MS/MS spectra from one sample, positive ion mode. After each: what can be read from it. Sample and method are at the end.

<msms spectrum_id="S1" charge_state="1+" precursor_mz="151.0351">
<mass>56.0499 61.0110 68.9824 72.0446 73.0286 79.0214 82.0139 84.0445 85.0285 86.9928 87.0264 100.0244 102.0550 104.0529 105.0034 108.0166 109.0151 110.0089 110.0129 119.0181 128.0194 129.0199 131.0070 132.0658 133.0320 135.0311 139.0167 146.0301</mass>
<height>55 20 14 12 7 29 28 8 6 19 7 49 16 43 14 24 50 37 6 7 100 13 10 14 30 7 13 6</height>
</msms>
Reads as magnesium adduct ion (MgC5H7N2O2+). A better scan would help confirm this. RT = 0.3 min

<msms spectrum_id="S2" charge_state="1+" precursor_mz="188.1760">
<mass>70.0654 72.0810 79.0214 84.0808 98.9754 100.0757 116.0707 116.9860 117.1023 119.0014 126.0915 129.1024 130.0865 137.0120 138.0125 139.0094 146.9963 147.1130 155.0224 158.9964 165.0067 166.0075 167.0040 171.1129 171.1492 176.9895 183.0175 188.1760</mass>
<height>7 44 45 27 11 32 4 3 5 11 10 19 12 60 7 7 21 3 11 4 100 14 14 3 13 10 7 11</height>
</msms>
Losses from the precursor: NH3 to 171.1492, C3H9N to 129.1024. Likely formula C9H21N3O ([M+H]+, ion C9H22N3O+). Some main peaks are unassigned, so the spectrum may be mixed. RT = 0.2 min

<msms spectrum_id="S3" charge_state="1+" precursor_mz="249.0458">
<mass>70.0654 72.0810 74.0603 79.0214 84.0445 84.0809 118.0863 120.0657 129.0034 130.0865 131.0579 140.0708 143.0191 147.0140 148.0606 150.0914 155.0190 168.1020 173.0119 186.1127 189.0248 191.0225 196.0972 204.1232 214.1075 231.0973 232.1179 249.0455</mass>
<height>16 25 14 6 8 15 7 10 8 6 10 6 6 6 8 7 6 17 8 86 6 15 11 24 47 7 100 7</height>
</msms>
Formula: undetermined. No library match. RT = 0.3 min

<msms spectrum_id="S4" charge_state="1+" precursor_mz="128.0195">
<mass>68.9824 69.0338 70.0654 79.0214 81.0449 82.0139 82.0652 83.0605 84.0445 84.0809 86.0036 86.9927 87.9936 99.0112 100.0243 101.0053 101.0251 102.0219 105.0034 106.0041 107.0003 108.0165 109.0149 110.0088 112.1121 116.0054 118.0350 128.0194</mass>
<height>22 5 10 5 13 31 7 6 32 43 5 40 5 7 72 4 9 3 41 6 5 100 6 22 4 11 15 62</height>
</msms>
Reads as magnesium adduct ion (MgC3H6NO3+). RT = 0.2 min

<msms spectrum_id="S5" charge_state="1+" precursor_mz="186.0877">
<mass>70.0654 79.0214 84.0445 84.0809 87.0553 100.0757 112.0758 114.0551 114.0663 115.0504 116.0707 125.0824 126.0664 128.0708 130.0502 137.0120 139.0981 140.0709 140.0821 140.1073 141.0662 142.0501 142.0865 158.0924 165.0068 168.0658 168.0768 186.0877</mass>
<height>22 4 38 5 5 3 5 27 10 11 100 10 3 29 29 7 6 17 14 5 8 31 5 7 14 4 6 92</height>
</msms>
Losses from the precursor: CH2O2 to 140.0821. Best ion formula, uncertain: C7H12N3O3+. RT = 0.3 min.
Chance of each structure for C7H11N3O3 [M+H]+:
  N=C(N)C(=O)N1CCCC1C(=O)O (in silico) (0.11)
  not listed (0.89)

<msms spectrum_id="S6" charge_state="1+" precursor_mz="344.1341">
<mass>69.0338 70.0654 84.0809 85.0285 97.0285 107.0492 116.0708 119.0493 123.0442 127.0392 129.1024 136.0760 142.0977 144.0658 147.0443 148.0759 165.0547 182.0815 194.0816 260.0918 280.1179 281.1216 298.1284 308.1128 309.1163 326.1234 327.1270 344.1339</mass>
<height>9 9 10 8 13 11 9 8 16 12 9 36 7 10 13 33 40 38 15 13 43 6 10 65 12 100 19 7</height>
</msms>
Losses from the precursor: H2O to 326.1234, 2 H2O to 308.1128, CH2O2 + H2O to 280.1179, C6H10O5 to 182.0815. [M+H]+ of C15H21NO8; probably N-Fructosyl tyrosine, O=C(O)C(Cc1ccc(O)cc1)NCC1(O)OC(CO)C(O)C1O or a near isomer. Likely class: Carboxylic acids and derivatives. RT = 0.3 min.
Chance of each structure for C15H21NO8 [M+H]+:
  N-(1-deoxy-fructopyranos-1-yl)-tyrosine betaine, O=C(O)C(Cc1ccc(O)cc1)NCC1(O)OCC(O)C(O)C1O (0.18)
  N-Fructosyl tyrosine, O=C(O)C(Cc1ccc(O)cc1)NCC1(O)OC(CO)C(O)C1O (0.17)
  O=C(O)C(Cc1ccc(O)cc1)NCC(=O)C(O)C(O)C(O)CO (0.03)
  not listed (0.62)

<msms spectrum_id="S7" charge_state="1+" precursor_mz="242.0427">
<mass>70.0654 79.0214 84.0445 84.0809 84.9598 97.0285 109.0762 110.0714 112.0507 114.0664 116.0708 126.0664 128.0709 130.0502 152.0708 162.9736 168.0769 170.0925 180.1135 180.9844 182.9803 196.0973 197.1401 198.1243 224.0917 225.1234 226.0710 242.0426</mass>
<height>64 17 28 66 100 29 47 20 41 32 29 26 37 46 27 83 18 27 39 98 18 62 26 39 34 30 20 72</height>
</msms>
Best ion formula, uncertain: C8H13KNO5+. This ion alone may not settle the call. RT = 0.3 min

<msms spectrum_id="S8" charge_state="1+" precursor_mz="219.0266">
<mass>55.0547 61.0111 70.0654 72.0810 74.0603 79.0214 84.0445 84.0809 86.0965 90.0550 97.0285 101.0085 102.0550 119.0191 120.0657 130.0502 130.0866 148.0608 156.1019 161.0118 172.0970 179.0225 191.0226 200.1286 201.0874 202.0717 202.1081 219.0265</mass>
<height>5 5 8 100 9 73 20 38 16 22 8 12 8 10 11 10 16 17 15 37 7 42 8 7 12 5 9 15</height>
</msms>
Fragments with one fitting formula: 130.0502 C5H8NO3+, 102.0550 C4H8NO2+, 90.0550 C3H8NO2+, 84.0445 C4H6NO+, 74.0603 C3H8NO+. Often a marker: 84.0445 (glutamate or glutamine fragment); isomers are possible. Formula: undetermined. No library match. RT = 0.3 min

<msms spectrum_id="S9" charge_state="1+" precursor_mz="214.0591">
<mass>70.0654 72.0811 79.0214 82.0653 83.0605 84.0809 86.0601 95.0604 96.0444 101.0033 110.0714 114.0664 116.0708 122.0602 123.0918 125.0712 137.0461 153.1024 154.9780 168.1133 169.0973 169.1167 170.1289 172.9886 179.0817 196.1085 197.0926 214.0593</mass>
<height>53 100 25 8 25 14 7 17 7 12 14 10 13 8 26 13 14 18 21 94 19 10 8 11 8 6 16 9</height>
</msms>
Best ion formula, uncertain: C6H13KN3O3+. A better scan would help confirm this. RT = 0.3 min

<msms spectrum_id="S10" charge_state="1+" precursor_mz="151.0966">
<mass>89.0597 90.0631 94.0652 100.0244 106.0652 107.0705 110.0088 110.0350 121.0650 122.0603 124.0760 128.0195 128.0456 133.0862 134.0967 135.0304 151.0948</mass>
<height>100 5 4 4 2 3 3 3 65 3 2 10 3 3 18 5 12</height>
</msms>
[M+H]+ of C6H14O4; best candidate, uncertain: Triethylene glycol, OCCOCCOCCO. RT = 0.4 min.
Chance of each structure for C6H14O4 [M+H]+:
  Triethylene glycol, OCCOCCOCCO (0.53)
  not listed (0.47)

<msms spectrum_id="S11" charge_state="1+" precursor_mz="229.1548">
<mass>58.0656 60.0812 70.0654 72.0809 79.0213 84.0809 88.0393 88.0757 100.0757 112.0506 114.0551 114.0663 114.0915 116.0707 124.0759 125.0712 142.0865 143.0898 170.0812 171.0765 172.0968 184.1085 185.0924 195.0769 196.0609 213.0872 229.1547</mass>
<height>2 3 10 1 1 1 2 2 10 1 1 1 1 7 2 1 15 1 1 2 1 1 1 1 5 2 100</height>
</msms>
[M]+ of C11H21N2O3; best candidate, uncertain: Tmap, CC(C(=O)N1CCCC1C(=O)[O-])[N+](C)(C)C. RT = 0.3 min.
Chance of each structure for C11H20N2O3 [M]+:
  Tmap, CC(C(=O)N1CCCC1C(=O)[O-])[N+](C)(C)C (0.66)
  not listed (0.34)

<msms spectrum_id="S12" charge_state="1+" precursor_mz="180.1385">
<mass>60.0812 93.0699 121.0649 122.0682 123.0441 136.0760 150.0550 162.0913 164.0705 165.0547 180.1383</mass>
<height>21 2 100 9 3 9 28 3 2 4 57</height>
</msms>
Losses from the precursor: C3H9N to 121.0649. [M]+ of C11H18NO, probably Candicine, C[N+](C)(C)CCc1ccc(O)cc1. Likely class: Benzene and substituted derivatives. RT = 0.4 min.
Chance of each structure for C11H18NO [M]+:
  Candicine, C[N+](C)(C)CCc1ccc(O)cc1 (0.80)
  not listed (0.20)

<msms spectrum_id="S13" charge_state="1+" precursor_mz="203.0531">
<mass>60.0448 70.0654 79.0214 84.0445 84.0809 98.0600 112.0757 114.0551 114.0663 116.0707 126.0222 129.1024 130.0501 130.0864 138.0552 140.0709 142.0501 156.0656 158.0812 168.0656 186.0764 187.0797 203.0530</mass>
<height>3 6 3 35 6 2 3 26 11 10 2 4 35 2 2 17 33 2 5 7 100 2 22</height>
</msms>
Best ion formula, uncertain: C6H12NaO6+. A better scan would help confirm this. Some main peaks are unassigned, so the spectrum may be mixed. RT = 0.3 min

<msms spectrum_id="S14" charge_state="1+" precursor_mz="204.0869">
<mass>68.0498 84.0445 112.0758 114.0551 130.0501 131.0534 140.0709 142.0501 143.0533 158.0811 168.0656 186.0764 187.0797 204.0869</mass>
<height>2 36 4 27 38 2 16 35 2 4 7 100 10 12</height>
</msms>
Losses from the precursor: H2O to 186.0764, CH2O2 + H2O to 140.0709. Main product ions: 186.0764 C8H12NO4+, 142.0501 C6H8NO3+, 130.0501 C5H8NO3+, 84.0445 C4H6NO+. Likely formula C8H13NO5 ([M+H]+, ion C8H14NO5+). Likely class: Carboxylic acids and derivatives. RT = 0.3 min

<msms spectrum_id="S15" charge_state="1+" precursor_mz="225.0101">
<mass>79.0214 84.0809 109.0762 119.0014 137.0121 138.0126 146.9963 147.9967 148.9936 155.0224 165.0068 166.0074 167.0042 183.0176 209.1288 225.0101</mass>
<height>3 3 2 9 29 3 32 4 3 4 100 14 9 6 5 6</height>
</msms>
Best ion formula, uncertain: C7H10KN2O2S+. RT = 0.3 min

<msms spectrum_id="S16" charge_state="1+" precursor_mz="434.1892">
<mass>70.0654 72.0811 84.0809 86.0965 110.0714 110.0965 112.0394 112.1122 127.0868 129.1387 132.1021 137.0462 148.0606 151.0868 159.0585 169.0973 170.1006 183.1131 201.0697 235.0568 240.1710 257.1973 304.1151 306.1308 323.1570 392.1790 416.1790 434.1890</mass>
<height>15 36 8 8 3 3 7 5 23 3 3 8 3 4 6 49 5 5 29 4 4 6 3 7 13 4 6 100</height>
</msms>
Losses from the precursor: H2O to 416.1790. Main product ions: 169.0973 C8H13N2O2+, 127.0868 C6H11N2O+, 72.0811 C4H10N+. Likely formula C17H31N5O4S2 ([M+H]+, ion C17H32N5O4S2+). Likely class: Carboxylic acids and derivatives. RT = 0.4 min

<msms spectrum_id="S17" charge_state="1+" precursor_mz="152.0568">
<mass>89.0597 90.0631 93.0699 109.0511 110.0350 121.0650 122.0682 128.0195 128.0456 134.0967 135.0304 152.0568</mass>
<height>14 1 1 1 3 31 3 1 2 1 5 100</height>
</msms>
Losses from the precursor: NH3 to 135.0304. The ion is C5H6N5O+. A better scan would help confirm this. RT = 0.4 min

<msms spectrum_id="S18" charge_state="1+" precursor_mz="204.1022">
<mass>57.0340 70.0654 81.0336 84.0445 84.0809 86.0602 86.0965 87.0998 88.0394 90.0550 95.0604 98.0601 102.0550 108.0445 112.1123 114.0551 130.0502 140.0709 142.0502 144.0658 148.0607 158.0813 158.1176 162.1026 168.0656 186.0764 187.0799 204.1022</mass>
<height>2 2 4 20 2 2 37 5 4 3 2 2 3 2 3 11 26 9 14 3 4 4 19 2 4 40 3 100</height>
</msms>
Best ion formula, uncertain: C12H14NO2+. A better scan would help confirm this. RT = 0.4 min

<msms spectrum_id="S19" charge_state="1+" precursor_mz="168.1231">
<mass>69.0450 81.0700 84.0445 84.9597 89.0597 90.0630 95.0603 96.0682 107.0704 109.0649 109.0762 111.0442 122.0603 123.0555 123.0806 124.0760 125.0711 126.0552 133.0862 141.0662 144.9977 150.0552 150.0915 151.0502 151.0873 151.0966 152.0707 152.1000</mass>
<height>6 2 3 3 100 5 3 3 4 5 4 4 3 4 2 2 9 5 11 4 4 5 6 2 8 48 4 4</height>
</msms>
Losses from the precursor: NH3 to 151.0966, H2O + NH3 to 133.0862. [M+NH4]+ of C6H14O4; best candidate, uncertain: Triethylene glycol, OCCOCCOCCO. RT = 0.4 min.
Chance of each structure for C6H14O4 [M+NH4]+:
  Triethylene glycol, OCCOCCOCCO (0.70)
  not listed (0.30)

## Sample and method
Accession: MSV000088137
